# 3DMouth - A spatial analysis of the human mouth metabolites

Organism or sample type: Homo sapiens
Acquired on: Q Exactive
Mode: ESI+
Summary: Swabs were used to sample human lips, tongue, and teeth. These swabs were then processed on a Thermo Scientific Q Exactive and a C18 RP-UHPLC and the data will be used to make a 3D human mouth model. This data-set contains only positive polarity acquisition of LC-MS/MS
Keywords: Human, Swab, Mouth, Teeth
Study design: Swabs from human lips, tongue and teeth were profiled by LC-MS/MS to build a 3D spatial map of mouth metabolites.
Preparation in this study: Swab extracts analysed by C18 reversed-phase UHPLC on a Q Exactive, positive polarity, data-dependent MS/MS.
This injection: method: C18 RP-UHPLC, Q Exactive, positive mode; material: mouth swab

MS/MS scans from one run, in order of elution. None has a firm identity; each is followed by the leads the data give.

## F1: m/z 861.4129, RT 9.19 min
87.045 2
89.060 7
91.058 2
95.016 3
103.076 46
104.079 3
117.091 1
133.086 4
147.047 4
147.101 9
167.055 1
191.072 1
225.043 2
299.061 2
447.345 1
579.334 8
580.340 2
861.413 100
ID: Low-mass fragments fit 89.060 C4H9O2+, 87.045 C4H7O2+. Commonly read as 89.060 (polyethylene glycol unit), though other structures fit.

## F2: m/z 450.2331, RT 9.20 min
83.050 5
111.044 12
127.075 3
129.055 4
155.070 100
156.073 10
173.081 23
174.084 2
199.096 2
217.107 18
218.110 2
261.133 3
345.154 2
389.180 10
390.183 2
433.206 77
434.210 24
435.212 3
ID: [M+NH4]+ of C20H32O10, probably 1,4,7,14,17,20-hexaoxacyclohexacosane-8,13,21,26-tetrone, O=C1CCCCC(=O)OCCOCCOC(=O)CCCCC(=O)OCCOCCO1. Class: Carboxylic acids and derivatives. (p = 0.74).
Peak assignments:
- m/z 83.050 C5H7O+
- m/z 111.044 C6H7O2+
- m/z 217.107 C10H17O5+
- m/z 389.180 C18H29O9+ loss of C2H7NO
- m/z 433.206 C20H33O10+ loss of NH3
Possible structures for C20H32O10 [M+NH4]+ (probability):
- 1,4,7,14,17,20-hexaoxacyclohexacosane-8,13,21,26-tetrone, O=C1CCCCC(=O)OCCOCCOC(=O)CCCCC(=O)OCCOCCO1 74%
- other 26%

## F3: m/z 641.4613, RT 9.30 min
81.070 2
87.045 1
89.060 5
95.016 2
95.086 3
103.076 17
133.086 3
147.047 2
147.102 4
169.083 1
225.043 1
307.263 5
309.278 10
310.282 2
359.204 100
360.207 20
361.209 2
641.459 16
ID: Ion formula probably C34H66NaO9+. (p = 0.51).
Peak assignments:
- m/z 103.076 C5H11O2+
- m/z 641.459 precursor

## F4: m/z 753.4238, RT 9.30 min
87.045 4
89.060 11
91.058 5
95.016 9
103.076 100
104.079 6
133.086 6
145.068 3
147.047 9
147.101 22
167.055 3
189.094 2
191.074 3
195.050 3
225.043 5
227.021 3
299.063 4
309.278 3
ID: Low-mass fragments fit 89.060 C4H9O2+.

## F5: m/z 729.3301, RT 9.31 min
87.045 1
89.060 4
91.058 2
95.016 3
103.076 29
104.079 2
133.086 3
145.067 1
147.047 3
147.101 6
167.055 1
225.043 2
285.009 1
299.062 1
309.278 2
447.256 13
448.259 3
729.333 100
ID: Low-mass fragments fit 89.060 C4H9O2+.

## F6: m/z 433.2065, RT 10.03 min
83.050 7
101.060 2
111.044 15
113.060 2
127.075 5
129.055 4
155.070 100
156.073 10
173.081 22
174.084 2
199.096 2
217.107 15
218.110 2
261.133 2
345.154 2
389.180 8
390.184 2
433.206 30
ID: Tentatively 1,4,7,14,17,20-hexaoxacyclohexacosane-8,13,21,26-tetrone, O=C1CCCCC(=O)OCCOCCOC(=O)CCCCC(=O)OCCOCCO1 (C20H32O10, [M+H]+). Class: Carboxylic acids and derivatives. (p = 0.67).
Peak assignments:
- m/z 83.050 C5H7O+
- m/z 111.044 C6H7O2+
- m/z 127.075 C7H11O2+
- m/z 129.055 C6H9O3+
- m/z 217.107 C10H17O5+
- m/z 389.180 C18H29O9+ loss of C2H4O
- m/z 433.206 precursor
Possible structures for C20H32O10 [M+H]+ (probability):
- 1,4,7,14,17,20-hexaoxacyclohexacosane-8,13,21,26-tetrone, O=C1CCCCC(=O)OCCOCCOC(=O)CCCCC(=O)OCCOCCO1 67%
- other 33%

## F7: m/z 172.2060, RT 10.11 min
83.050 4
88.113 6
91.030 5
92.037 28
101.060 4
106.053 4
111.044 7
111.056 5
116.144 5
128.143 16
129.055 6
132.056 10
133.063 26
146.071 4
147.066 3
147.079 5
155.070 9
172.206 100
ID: Ion formula probably C11H26N+. The call may need more than this one scan.

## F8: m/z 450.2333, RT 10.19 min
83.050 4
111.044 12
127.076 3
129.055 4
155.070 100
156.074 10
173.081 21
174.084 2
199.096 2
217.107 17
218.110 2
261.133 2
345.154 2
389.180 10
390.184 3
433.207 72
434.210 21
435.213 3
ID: [M+NH4]+ of C20H32O10, probably 1,4,7,14,17,20-hexaoxacyclohexacosane-8,13,21,26-tetrone, O=C1CCCCC(=O)OCCOCCOC(=O)CCCCC(=O)OCCOCCO1. (p = 0.74).
Peak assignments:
- m/z 83.050 C5H7O+
- m/z 111.044 C6H7O2+
- m/z 217.107 C10H17O5+
- m/z 389.180 C18H29O9+ loss of C2H7NO
- m/z 433.207 C20H33O10+ loss of NH3
Possible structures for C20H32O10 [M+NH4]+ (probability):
- 1,4,7,14,17,20-hexaoxacyclohexacosane-8,13,21,26-tetrone, O=C1CCCCC(=O)OCCOCCOC(=O)CCCCC(=O)OCCOCCO1 74%
- other 26%

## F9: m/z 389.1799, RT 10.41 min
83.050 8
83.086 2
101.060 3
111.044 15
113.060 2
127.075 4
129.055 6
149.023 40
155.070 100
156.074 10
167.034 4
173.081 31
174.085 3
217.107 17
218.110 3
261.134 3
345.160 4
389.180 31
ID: Tentatively 1,4,7,14,17-pentaoxacyclotricosane-8,13,18,23-tetrone, O=C1CCCCC(=O)OCCOC(=O)CCCCC(=O)OCCOCCO1 (C18H28O9, [M+H]+). (p = 0.65).
Peak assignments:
- m/z 83.050 C5H7O+
- m/z 111.044 C6H7O2+
- m/z 127.075 C7H11O2+
- m/z 129.055 C6H9O3+
- m/z 149.023 C8H5O3+
- m/z 167.034 C8H7O4+
- m/z 217.107 C10H17O5+
- m/z 389.180 precursor
Possible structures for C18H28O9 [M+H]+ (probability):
- 1,4,7,14,17-pentaoxacyclotricosane-8,13,18,23-tetrone, O=C1CCCCC(=O)OCCOC(=O)CCCCC(=O)OCCOCCO1 65%
- other 35%

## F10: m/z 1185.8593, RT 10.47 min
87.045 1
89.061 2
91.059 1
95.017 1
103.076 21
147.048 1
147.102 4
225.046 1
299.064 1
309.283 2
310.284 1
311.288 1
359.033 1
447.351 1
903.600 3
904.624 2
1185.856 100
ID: Low-mass fragments fit 89.061 C4H9O2+, 87.045 C4H7O2+.

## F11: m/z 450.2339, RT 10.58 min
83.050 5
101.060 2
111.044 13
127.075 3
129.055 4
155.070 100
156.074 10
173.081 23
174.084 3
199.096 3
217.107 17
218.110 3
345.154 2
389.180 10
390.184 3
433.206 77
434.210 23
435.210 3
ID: [M+NH4]+ of C20H32O10, probably 1,4,7,14,17,20-hexaoxacyclohexacosane-8,13,21,26-tetrone, O=C1CCCCC(=O)OCCOCCOC(=O)CCCCC(=O)OCCOCCO1. Class: Carboxylic acids and derivatives. (p = 0.74).
Peak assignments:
- m/z 83.050 C5H7O+
- m/z 111.044 C6H7O2+
- m/z 129.055 C6H9O3+
- m/z 217.107 C10H17O5+
- m/z 389.180 C18H29O9+ loss of C2H7NO
- m/z 433.206 C20H33O10+ loss of NH3
Possible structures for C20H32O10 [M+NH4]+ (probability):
- 1,4,7,14,17,20-hexaoxacyclohexacosane-8,13,21,26-tetrone, O=C1CCCCC(=O)OCCOCCOC(=O)CCCCC(=O)OCCOCCO1 74%
- other 26%

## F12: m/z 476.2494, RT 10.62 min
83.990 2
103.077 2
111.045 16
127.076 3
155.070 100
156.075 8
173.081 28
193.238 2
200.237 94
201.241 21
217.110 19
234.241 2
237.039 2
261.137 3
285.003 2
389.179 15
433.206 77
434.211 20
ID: Ranked ion formulas (unconfirmed): C22H38NO10+ (80% of fragment height).

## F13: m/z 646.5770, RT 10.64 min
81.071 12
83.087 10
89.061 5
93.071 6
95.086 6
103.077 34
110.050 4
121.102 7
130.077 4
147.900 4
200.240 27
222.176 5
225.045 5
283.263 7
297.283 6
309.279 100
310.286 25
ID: Ion formula probably C41H76NO4+. This scan alone may not settle the call. (p = 0.68).
Peak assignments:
- m/z 81.071 C6H9+
- m/z 83.087 C6H11+
- m/z 93.071 C7H9+
- m/z 95.086 C7H11+
- m/z 103.077 C5H11O2+
- m/z 121.102 C9H13+
- m/z 200.240 C13H30N+
- m/z 283.263 C18H35O2+
- m/z 309.279 C20H37O2+

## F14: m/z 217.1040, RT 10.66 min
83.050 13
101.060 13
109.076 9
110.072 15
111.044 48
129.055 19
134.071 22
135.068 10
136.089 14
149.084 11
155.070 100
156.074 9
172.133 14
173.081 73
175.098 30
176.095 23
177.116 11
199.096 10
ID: Ion formula probably C9H14N4NaO+. This scan alone may not settle the call. (p = 0.84).
Peak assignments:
- m/z 83.050 C5H7O+
- m/z 109.076 C6H9N2+
- m/z 110.072 C5H8N3+
- m/z 134.071 C7H8N3+ loss of C2H6NNaO
- m/z 135.068 C6H7N4+ loss of C3H7NaO
- m/z 177.116 C9H13N4+ loss of HNaO
- m/z 199.096 C9H12N4Na+ loss of H2O

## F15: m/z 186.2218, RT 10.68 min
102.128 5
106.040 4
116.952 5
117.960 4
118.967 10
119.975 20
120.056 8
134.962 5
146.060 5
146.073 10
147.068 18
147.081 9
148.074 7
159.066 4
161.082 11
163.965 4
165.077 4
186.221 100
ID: Ion formula probably C12H28N+. May be an in-source fragment.

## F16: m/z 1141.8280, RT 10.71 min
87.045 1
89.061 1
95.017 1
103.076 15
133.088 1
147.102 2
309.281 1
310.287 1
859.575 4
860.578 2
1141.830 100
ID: Low-mass fragments fit 89.061 C4H9O2+, 87.045 C4H7O2+.

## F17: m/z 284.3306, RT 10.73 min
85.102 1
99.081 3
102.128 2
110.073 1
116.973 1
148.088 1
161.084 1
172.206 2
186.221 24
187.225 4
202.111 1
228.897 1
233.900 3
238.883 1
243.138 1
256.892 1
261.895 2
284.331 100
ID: Ion formula probably C19H42N+. This scan alone may not settle the call. (p = 0.81).
Peak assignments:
- m/z 102.128 C6H16N+
- m/z 172.206 C11H26N+
- m/z 186.221 C12H28N+ loss of C7H14
- m/z 284.331 precursor

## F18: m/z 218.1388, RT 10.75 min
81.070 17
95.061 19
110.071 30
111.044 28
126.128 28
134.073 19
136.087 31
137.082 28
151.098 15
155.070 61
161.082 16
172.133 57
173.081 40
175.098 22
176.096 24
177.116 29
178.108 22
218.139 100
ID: Ion formula probably C10H20NO4+. (p = 0.85).
Peak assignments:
- m/z 81.070 C6H9+
- m/z 111.044 C6H7O2+
- m/z 126.128 C8H16N+ loss of C2H4O4
- m/z 137.082 C5H13O4+ loss of C5H7N
- m/z 151.098 C6H15O4+ loss of C4H5N
- m/z 161.082 C7H13O4+ loss of C3H7N
- m/z 172.133 C9H18NO2+ loss of CH2O2
- m/z 175.098 C8H15O4+ loss of C2H5N
- m/z 178.108 C7H16NO4+ loss of C3H4
- m/z 218.139 precursor

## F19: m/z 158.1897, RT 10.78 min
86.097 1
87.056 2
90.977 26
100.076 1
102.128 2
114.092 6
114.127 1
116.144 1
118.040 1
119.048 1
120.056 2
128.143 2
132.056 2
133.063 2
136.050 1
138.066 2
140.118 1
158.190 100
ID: Reads as inorganic or metal-containing ion. This scan alone may not settle the call. (p = 0.70)

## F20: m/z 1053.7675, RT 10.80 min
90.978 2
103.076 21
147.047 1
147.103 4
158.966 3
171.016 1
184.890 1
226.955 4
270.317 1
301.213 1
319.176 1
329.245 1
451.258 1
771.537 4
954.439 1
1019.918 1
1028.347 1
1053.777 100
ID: Ion formula probably C58H110NaO14+. This ion alone may not settle the call. (p = 0.63).
Peak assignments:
- m/z 90.978 C3NaO2+
- m/z 103.076 C5H11O2+
- m/z 147.103 C7H15O3+
- m/z 301.213 C18H30NaO2+
- m/z 1053.777 precursor

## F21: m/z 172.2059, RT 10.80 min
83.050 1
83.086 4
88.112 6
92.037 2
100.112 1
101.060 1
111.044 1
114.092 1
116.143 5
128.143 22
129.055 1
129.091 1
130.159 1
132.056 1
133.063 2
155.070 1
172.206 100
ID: Likely formula C11H25N ([M+H]+, ion C11H26N+). Class: Organonitrogen compounds. (p = 0.84).
Peak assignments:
- m/z 83.086 C6H11+ loss of C5H15N
- m/z 88.112 C5H14N+ loss of C6H12
- m/z 116.143 C7H18N+ loss of C4H8
- m/z 128.143 C8H18N+ loss of C3H8
- m/z 130.159 C8H20N+ loss of C3H6
- m/z 172.206 precursor

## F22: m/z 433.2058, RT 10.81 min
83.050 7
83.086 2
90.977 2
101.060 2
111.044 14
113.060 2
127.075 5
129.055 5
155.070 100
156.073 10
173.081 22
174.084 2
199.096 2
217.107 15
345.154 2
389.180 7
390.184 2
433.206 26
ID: Tentatively 1,4,7,14,17,20-hexaoxacyclohexacosane-8,13,21,26-tetrone, O=C1CCCCC(=O)OCCOCCOC(=O)CCCCC(=O)OCCOCCO1 (C20H32O10, [M+H]+). (p = 0.67).
Peak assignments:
- m/z 83.050 C5H7O+
- m/z 111.044 C6H7O2+
- m/z 127.075 C7H11O2+
- m/z 129.055 C6H9O3+
- m/z 217.107 C10H17O5+
- m/z 389.180 C18H29O9+ loss of C2H4O
- m/z 433.206 precursor
Possible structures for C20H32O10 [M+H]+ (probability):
- 1,4,7,14,17,20-hexaoxacyclohexacosane-8,13,21,26-tetrone, O=C1CCCCC(=O)OCCOCCOC(=O)CCCCC(=O)OCCOCCO1 67%
- other 33%

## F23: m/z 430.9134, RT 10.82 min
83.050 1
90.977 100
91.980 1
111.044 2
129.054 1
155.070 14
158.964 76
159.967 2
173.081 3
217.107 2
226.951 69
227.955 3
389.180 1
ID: Reads as inorganic or metal-containing ion. (p = 0.80)

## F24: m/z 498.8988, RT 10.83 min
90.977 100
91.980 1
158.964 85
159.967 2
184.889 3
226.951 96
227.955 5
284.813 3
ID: Reads as inorganic or metal-containing ion. (p = 0.80)

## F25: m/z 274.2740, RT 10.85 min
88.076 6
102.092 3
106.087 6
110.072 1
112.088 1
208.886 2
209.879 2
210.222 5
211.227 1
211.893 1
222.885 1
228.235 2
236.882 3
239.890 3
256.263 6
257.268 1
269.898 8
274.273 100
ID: The ion is C16H36NO2+. (p = 0.95).
Peak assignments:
- m/z 210.222 C14H28N+ loss of C2H8O2
- m/z 228.235 C14H30NO+ loss of C2H6O
- m/z 256.263 C16H34NO+ loss of H2O
- m/z 274.273 precursor
